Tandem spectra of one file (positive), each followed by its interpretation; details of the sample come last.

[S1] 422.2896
large, above 40% of base peak:
109.1012 [C8H13+] 127.1117 [C8H15O+] 149.0233 [C8H5O3+]
small, below 10%:
83.0857 [C6H11+] 113.0959 [C7H13O+] 197.2310 313.8065 313.8465 313.8893 313.9242 351.2386 419.1448
ID: Ion formula probably C24H40NO5+. (p = 0.86). It comes off at 653 s.

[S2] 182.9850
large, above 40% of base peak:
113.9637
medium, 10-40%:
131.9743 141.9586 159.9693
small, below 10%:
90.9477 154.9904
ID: Likely inorganic or metal-containing ion. (p = 0.80). It comes off at 571 s.

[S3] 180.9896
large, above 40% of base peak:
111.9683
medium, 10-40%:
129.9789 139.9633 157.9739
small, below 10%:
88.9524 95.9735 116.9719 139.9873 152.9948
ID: Likely inorganic or metal-containing ion. (p = 0.80). It comes off at 782 s.

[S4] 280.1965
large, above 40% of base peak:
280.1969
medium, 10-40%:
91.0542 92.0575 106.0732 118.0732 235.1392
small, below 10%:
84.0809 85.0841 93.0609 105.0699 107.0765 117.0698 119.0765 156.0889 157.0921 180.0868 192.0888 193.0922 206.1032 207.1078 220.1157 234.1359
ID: Precursor loses C2H7N to 235.1392. No formula scored well. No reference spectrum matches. It comes off at 418 s.

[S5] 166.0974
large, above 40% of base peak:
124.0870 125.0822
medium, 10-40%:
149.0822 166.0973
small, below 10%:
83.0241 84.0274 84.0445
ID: Ion formula probably C8H12N3O+. The call may need more than this one scan. It comes off at 767 s.

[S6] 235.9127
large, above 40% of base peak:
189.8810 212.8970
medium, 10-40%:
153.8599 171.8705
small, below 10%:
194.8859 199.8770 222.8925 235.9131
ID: Likely inorganic or metal-containing ion. (p = 0.80). It comes off at 770 s.

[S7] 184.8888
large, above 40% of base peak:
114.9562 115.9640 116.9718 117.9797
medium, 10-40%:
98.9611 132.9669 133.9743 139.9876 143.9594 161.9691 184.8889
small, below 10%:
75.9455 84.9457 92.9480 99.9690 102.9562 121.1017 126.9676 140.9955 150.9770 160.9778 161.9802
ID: Likely inorganic or metal-containing ion. (p = 0.80). It comes off at 621 s.

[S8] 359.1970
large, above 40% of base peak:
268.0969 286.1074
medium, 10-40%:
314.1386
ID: Ion formula probably C20H27N2O4+. Some main peaks are unassigned, so the spectrum may be mixed. It comes off at 566 s.

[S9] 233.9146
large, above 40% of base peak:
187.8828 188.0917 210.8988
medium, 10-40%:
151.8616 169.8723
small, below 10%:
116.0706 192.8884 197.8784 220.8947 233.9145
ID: Likely inorganic or metal-containing ion. (p = 0.80). It comes off at 770 s.

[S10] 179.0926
large, above 40% of base peak:
137.0822 [C6H9N4+ (loss of C2H2O)]
medium, 10-40%:
95.0604 [C5H7N2+ (loss of C3H4N2O)] 97.0397 [C4H5N2O+ (loss of C4H6N2)] 179.0930 [precursor]
small, below 10%:
96.0556 110.0712 120.0556 [C6H6N3+ (loss of C2H5NO)] 122.0714 [C6H8N3+ (loss of C2H3NO)] 138.0664 [C6H8N3O+ (loss of C2H3N)] 138.0861 162.0861 162.1027
ID: Likely formula C8H10N4O ([M+H]+, ion C8H11N4O+). (p = 0.81). It comes off at 766 s.

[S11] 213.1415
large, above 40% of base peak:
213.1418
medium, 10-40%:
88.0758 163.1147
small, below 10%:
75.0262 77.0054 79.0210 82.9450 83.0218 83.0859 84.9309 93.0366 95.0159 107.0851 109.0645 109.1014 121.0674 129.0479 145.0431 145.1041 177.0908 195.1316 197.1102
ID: Precursor loses H2O to 195.1316. Fragments with one fitting formula: 109.1014 C8H13+, 107.0851 C8H11+, 83.0859 C6H11+. No formula scored well. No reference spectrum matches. It comes off at 567 s.

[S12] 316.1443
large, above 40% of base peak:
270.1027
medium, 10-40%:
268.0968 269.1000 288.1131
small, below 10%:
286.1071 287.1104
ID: Precursor loses C2H4 to 288.1131, C2H6O to 270.1027. Candidate ion formulas, none certain: C20H18N3O+, score 0.55. Top candidate: [M+H]+ of C20H17N3O. Under C20H18N3O+: fragments: 288.1131 C18H14N3O+, 270.1027 C18H12N3+. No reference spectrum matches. It comes off at 564 s.

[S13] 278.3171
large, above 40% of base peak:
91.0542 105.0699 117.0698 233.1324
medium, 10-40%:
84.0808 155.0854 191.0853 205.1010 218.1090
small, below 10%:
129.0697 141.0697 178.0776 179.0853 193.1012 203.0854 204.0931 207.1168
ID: No formula scored well. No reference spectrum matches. It comes off at 419 s.

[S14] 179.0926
large, above 40% of base peak:
137.0821 [C6H9N4+ (loss of C2H2O)]
medium, 10-40%:
95.0603 [C5H7N2+ (loss of C3H4N2O)] 97.0396 [C4H5N2O+ (loss of C4H6N2)] 179.0929 [precursor]
small, below 10%:
97.0760 110.0712 120.0556 [C6H6N3+ (loss of C2H5NO)] 122.0713 136.0869 138.0667 [C6H8N3O+ (loss of C2H3N)] 138.0856 138.1026 161.0820 162.0860 162.1026
ID: Likely formula C8H10N4O ([M+H]+, ion C8H11N4O+). (p = 0.81). It comes off at 659 s.

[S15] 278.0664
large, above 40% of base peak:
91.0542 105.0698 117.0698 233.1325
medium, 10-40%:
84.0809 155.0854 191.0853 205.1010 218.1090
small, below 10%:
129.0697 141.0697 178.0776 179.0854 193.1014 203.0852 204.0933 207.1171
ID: Fragments with one fitting formula: 117.0698 C9H9+, 105.0698 C8H9+, 91.0542 C7H7+. No formula scored well. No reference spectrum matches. It comes off at 419 s.

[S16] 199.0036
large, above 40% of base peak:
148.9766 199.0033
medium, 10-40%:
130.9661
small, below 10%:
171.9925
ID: Likely inorganic or metal-containing ion. (p = 0.80). It comes off at 780 s.

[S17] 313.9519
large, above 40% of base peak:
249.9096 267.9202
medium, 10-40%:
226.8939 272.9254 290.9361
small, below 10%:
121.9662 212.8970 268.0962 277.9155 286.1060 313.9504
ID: Likely inorganic or metal-containing ion. (p = 0.80). It comes off at 775 s.

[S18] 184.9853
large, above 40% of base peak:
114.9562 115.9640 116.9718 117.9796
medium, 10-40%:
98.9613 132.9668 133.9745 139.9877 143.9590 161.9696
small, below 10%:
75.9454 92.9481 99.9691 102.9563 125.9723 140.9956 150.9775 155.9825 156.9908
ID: Likely inorganic or metal-containing ion. (p = 0.80). It comes off at 678 s.

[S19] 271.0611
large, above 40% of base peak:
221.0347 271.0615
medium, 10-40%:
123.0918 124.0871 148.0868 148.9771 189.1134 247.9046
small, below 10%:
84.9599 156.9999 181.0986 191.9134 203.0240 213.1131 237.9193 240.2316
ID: Fragments with one fitting formula: 124.0871 C6H10N3+, 123.0918 C7H11N2+. No formula scored well. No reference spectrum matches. It comes off at 781 s.

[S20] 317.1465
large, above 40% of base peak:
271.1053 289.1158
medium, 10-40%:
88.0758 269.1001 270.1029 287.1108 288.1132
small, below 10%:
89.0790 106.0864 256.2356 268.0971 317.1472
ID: Precursor loses C2H4 to 289.1158, C2H6O to 271.1053. Fragments with one fitting formula: 106.0864 C4H12NO2+, 88.0758 C4H10NO+. No formula scored well. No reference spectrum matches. It comes off at 565 s.

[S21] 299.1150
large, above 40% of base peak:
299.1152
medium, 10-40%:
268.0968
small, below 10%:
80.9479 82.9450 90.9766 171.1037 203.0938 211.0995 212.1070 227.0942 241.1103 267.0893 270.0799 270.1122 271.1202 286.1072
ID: Precursor loses CO to 271.1202, CH4O to 267.0893. No formula scored well. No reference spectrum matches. It comes off at 519 s.

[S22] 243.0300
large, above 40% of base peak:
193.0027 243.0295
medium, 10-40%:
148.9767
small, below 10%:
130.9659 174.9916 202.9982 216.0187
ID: Likely metal adduct ion. (p = 0.58). It comes off at 780 s.

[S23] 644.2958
large, above 40% of base peak:
268.0967 [C16H14NO3+]
medium, 10-40%:
286.1072 [C16H16NO4+] 314.1385 [C18H20NO4+]
ID: Ion formula probably C36H42N3O8+. Another ion of the same compound would help confirm this. (p = 0.52). It comes off at 564 s.

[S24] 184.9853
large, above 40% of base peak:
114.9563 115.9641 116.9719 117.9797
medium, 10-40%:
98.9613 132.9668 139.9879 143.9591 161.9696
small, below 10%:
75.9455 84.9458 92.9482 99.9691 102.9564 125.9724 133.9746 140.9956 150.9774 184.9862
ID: Likely inorganic or metal-containing ion. (p = 0.80). It comes off at 748 s.

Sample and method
MS platform: Q Exactive
Study design: Cultures of the diatom Pseudo-nitzschia cuspidata treated with jasmonic acid were analysed by LC-MS on a Q Exactive, alongside domoic acid and related standards, blanks and QC runs.
This injection: run type: pooled QC; method: Q Exactive
Title: 220420 PcuspJA EnvMetabOrbi
Tags: Ocean
